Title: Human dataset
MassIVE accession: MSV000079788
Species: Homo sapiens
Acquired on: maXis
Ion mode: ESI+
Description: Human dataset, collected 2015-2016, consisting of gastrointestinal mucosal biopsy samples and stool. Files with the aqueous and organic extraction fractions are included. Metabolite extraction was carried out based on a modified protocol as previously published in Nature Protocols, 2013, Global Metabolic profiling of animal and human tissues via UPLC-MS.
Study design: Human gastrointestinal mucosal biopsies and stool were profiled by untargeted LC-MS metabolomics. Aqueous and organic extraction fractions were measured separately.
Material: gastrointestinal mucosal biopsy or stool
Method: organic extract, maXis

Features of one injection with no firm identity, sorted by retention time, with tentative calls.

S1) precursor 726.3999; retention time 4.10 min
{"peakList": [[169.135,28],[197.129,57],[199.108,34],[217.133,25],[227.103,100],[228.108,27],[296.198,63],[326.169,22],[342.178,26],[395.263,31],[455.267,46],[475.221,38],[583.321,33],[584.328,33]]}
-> By mass alone: 169.135 C9H17N2O+. No formula scored well. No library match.

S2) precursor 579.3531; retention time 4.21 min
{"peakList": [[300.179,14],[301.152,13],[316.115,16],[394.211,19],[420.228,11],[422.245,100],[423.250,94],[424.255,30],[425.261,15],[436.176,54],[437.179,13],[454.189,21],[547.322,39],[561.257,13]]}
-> Tentative composition C33H47N4O5+. Confidence 0.59.
Assigned peaks: 547.322: C32H43N4O4+ (CH4O lost) | 423.250: C27H35O4+ (C6H12N4O lost) | 394.211: C23H28N3O3+ (C10H19NO2 lost) | 316.115: C17H18NO5+ | 300.179: C15H26NO5+

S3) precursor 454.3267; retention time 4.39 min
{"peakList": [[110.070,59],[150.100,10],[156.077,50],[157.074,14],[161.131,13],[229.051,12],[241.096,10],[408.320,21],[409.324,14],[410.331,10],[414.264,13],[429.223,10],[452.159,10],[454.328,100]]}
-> Precursor loses CH2O2 to 408.320. No formula scored well. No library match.

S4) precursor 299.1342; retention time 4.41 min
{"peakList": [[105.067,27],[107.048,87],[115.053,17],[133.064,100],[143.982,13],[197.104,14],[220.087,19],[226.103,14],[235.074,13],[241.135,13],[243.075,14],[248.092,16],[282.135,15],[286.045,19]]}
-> No formula scored well. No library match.

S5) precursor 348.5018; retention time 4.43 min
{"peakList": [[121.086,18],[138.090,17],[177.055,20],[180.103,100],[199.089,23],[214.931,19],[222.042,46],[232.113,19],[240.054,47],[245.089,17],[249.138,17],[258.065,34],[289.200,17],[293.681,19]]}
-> By mass alone: 121.086 C5H13O3+. No formula scored well. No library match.

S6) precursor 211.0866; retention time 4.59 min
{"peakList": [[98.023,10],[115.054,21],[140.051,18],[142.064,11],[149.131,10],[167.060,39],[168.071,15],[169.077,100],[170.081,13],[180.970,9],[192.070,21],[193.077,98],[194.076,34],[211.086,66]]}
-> Precursor loses H2O to 193.077, C2H2O to 169.077. Ranked ion formulas (unconfirmed): C13H11N2O+ 0.84. The first would be C13H10N2O as [M+H]+. Under C13H11N2O+: main product ions: 193.077 C13H9N2+, 169.077 C11H9N2+, 167.060 C11H7N2+, 142.064 C10H8N+, 115.054 C9H7+. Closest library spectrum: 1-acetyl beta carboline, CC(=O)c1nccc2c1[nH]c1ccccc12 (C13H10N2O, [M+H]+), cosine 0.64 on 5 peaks; too weak to name it.

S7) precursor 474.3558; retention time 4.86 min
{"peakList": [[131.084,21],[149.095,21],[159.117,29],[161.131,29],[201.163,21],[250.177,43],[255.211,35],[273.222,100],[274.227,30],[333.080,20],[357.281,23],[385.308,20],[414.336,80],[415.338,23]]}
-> Tentative composition C29H48NO4+. Confidence 0.60.
Assigned peaks: 414.336: C27H44NO2+ (C2H4O2 lost) | 385.308: C26H41O2+ (C3H7NO2 lost) | 357.281: C24H37O2+ (C5H11NO2 lost) | 273.222: C19H29O+ | 255.211: C19H27+ | 201.163: C15H21+ | 161.131: C12H17+ | 159.117: C12H15+ | 149.095: C10H13O+ | 131.084: C10H11+

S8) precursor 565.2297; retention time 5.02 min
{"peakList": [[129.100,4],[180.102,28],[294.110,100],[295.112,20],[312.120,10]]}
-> Tentative composition C32H34N2NaO6+. Confidence 0.88.
Assigned peaks: 180.102: C10H14NO2+

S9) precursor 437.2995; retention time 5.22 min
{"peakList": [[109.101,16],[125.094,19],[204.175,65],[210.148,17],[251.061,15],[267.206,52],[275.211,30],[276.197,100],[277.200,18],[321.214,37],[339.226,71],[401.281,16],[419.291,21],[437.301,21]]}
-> By mass alone: 109.101 C8H13+. No formula scored well. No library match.

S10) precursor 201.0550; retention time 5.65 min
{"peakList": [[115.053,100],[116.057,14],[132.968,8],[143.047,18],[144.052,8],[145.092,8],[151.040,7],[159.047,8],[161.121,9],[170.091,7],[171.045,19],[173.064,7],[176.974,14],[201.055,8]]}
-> Tentative composition C12H9O3+. Confidence 0.87.
Assigned peaks: 201.055: C12H9O3+ precursor | 171.045: C11H7O2+ (CH2O lost) | 151.040: C8H7O3+ (C4H2 lost) | 115.053: C9H7+ (C3H2O3 lost)

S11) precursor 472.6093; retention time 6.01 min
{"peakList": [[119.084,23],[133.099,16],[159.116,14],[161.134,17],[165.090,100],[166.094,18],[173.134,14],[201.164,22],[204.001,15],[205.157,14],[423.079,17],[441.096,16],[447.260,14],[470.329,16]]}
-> No formula scored well. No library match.

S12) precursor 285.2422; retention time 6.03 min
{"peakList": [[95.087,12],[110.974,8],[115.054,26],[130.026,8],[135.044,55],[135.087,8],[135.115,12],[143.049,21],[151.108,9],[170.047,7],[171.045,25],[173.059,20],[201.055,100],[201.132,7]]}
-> By mass alone: 95.087 C7H11+. No formula scored well. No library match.

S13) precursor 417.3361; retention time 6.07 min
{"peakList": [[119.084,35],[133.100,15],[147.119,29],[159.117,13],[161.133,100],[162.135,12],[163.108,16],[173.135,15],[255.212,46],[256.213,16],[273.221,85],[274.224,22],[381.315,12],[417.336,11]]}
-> [M+H]+ of C27H44O3; probably Tigogenin, CC1CCC2(OC1)OC1CC3C4CCC5CC(O)CCC5(C)C4CCC3(C)C1C2C or a near isomer. Confidence 0.80.
Assigned peaks: 417.336: C27H45O3+ precursor | 381.315: C27H41O+ (2 H2O lost) | 273.221: C19H29O+ (C8H16O2 lost) | 255.212: C19H27+ (C8H18O3 lost) | 161.133: C12H17+ | 159.117: C12H15+ | 133.100: C10H13+ | 119.084: C9H11+
Structure candidates for C27H44O3 [M+H]+, most likely first: Tigogenin, CC1CCC2(OC1)OC1CC3C4CCC5CC(O)CCC5(C)C4CCC3(C)C1C2C, p=0.14 | CC1=C(CCC(C)CO)OC2CC3C4CCC5CC(O)CCC5(C)C4CCC3(C)C12, p=0.13 | CC1CCC2(OC1)OC1CC3C4CCC5CCCCC5(C)C4CC(O)C3(C)C1C2C, p=0.11 | CC1CCC2(OC1)OC1CC3C4CCC5CCC(O)CC5(C)C4CCC3(C)C1C2C, p=0.09 | CC1COC2(CC3C(CC4C5CCC6CC(O)CCC6(C)C5CCC34C)O2)C(C)C1, p=0.08 | something else, p=0.45

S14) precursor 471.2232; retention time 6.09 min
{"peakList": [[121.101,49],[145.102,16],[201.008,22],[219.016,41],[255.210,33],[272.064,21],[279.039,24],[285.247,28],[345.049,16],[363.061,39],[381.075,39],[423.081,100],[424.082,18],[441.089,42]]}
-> By mass alone: 145.102 C11H13+. No formula scored well. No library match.

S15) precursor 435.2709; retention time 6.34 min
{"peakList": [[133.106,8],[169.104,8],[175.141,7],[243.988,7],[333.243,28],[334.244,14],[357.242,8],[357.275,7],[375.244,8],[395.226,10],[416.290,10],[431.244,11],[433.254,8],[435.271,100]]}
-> Tentative composition C23H40NaO6+. This spectrum alone may not be enough to confirm it.

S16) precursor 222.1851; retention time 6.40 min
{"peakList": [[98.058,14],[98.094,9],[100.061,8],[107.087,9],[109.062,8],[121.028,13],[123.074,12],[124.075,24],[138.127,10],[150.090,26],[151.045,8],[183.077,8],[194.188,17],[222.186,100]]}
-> The ion is C14H24NO+.

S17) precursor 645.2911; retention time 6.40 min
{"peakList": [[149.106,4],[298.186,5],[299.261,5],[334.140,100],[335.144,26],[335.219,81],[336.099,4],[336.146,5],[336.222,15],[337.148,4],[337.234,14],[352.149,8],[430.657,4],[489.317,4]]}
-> Tentatively Piperettine, O=C(C=CC=CC=Cc1ccc2c(c1)OCO2)N1CCCCC1 (C19H21NO3, [2M+Na]+). Another ion of the same compound would help confirm this. Confidence 0.64.
Assigned peaks: 352.149: C19H23NNaO4+

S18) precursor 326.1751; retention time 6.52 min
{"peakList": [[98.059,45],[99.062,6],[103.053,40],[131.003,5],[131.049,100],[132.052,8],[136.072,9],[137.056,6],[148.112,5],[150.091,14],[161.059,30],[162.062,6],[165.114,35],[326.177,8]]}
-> [M+H]+ of C20H23NO3; a weak lead is O=C(C=CC=CCCC=Cc1ccc2c(c1)OCO2)N1CCCC1 or something close to it. Class: Benzodioxoles. Confidence 0.52.
Assigned peaks: 326.177: C20H24NO3+ precursor | 161.059: C10H9O2+ (C10H15NO lost) | 150.091: C9H12NO+ (C11H12O2 lost) | 148.112: C10H14N+ (C10H10O3 lost) | 131.049: C9H7O+ (C11H17NO2 lost) | 103.053: C8H7+ | 98.059: C5H8NO+
Structure candidates for C20H23NO3 [M+H]+, most likely first: O=C(C=CC=CCCC=Cc1ccc2c(c1)OCO2)N1CCCC1, p=0.39 | something else, p=0.61

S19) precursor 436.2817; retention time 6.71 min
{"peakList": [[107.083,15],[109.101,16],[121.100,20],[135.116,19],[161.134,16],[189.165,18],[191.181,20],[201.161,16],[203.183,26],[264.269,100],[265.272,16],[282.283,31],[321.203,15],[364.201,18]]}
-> Tentative composition C21H43NO6P+. Another ion of the same compound would help confirm this.

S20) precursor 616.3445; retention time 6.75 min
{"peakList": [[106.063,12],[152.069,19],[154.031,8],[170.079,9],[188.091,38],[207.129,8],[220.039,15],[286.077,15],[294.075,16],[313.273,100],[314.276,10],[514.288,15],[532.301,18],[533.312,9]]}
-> Tentative composition C27H55NO12P+. Class: Glycerophospholipids. Confidence 0.55.
Assigned peaks: 532.301: C26H47NO8P+ (CH8O4 lost) | 313.273: C19H37O3+ | 188.091: C8H14NO4+ | 170.079: C8H12NO3+ | 152.069: C8H10NO2+
Structure candidates for C27H54NO12P [M+H]+, most likely first: CCCCCCCCCCCCCCCC(=O)OCC(O)COP(=O)(O)OCCNCC1(O)OCC(O)C(O)C1O, p=0.16 | CCCCCCCCCCCCCCCC(=O)OC(CO)COP(=O)(O)OCCNCC1(O)OCC(O)C(O)C1O, p=0.11 | something else, p=0.73

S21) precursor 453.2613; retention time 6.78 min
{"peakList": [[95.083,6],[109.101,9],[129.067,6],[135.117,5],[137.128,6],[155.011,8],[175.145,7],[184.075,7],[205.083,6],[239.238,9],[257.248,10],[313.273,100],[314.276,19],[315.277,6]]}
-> By mass alone: 135.117 C10H15+, 109.101 C8H13+. No formula scored well. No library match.

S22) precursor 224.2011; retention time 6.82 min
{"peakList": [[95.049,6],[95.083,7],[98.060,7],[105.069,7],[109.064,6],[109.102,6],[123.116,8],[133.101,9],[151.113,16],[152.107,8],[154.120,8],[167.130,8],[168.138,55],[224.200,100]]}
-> C14H26NO+; most likely C14H25NO as [M+H]+. No structure assigned. Confidence 0.79.
Assigned peaks: 224.200: C14H26NO+ precursor | 168.138: C10H18NO+ (C4H8 lost) | 152.107: C9H14NO+ (C5H12 lost) | 151.113: C10H15O+ (C4H11N lost) | 123.116: C9H15+ (C5H11NO lost) | 109.102: C8H13+ (C6H13NO lost) | 109.064: C7H9O+ (C7H17N lost) | 105.069: C8H9+ (C6H17NO lost) | 98.060: C5H8NO+ (C9H18 lost) | 95.049: C6H7O+ (C8H19N lost)

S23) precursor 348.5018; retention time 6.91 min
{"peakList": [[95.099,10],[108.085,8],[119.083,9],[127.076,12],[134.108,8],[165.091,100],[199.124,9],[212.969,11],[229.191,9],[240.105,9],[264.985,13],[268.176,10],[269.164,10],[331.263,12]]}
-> By mass alone: 127.076 C7H11O2+. No formula scored well. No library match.

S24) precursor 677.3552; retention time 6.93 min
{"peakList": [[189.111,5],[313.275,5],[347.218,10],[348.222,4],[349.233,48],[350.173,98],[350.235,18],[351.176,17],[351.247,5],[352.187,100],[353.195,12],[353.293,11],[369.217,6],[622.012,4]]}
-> Tentatively Retrofractamide A, CC(C)CNC(=O)C=CC=CCCC=Cc1ccc2c(c1)OCO2 (C20H25NO3, [2M+Na]+). Class: Benzodioxoles. Another ion of the same compound would help confirm this. Confidence 0.67.
Assigned peaks: 313.275: C19H37O3+ | 189.111: C9H17O4+

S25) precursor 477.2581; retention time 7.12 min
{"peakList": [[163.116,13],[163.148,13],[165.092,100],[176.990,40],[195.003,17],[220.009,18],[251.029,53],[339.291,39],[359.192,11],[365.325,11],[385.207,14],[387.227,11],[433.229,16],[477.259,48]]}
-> By mass alone: 163.148 C12H19+. No formula scored well. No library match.

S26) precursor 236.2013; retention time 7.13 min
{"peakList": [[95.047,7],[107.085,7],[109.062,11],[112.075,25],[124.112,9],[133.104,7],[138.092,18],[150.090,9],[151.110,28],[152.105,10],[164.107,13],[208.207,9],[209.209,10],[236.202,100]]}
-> Probably FA 10:2 amide of piperidine, C15H25NO, as [M+H]+.

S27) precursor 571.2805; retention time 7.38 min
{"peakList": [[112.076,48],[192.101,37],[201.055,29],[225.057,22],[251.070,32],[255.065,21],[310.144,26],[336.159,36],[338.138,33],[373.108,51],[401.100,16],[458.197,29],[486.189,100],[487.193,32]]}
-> [M+H]+ of C34H38N2O6; a weak lead is O=C(C=CC1C(C(=O)N2CCCCC2)C(C=Cc2ccc3c(c2)OCO3)C1c1ccc2c(c1)OCO2)N1CCCCC1 or something close to it. Class: Benzodioxoles. Confidence 0.51.
Assigned peaks: 486.189: C29H28NO6+ (C5H11N lost) | 458.197: C28H28NO5+ (C6H11NO lost) | 401.100: C24H17O6+ (C10H22N2 lost) | 373.108: C23H17O5+ (C11H22N2O lost) | 338.138: C20H20NO4+ | 336.159: C21H22NO3+ | 310.144: C19H20NO3+ | 255.065: C15H11O4+ | 251.070: C16H11O3+ | 201.055: C12H9O3+ | 192.101: C11H14NO2+ | 112.076: C6H10NO+
Structure candidates for C34H38N2O6 [M+H]+, most likely first: O=C(C1C=CC(c2ccc3c(c2)OCO3)C(C=Cc2ccc3c(c2)OCO3)C1C(=O)N1CCCCC1)N1CCCCC1, p=0.14 | O=C(C1C=CC(c2ccc3c(c2)OCO3)C(C(=O)N2CCCCC2)C1C=Cc1ccc2c(c1)OCO2)N1CCCCC1, p=0.05 | O=C(C=CC1C(C(=O)N2CCCCC2)C(C=Cc2ccc3c(c2)OCO3)C1c1ccc2c(c1)OCO2)N1CCCCC1, p=0.03 | O=C(C=CC1C(C(=O)N2CCCCC2)C=CC(c2ccc3c(c2)OCO3)C1c1ccc2c(c1)OCO2)N1CCCCC1, p=0.03 | something else, p=0.75

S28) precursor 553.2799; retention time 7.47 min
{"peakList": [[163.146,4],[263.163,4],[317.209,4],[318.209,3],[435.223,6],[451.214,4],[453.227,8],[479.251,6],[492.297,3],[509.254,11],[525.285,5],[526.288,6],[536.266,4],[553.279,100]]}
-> Precursor loses CO to 525.285. No formula scored well. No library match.

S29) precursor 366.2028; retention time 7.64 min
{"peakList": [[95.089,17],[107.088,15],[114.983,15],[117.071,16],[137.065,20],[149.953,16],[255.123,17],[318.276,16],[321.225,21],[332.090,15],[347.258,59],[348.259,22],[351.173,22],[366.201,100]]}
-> The ion is C21H29NNaO3+. Another ion of the same compound would help confirm this. Some main peaks are unassigned, so the spectrum may be mixed.
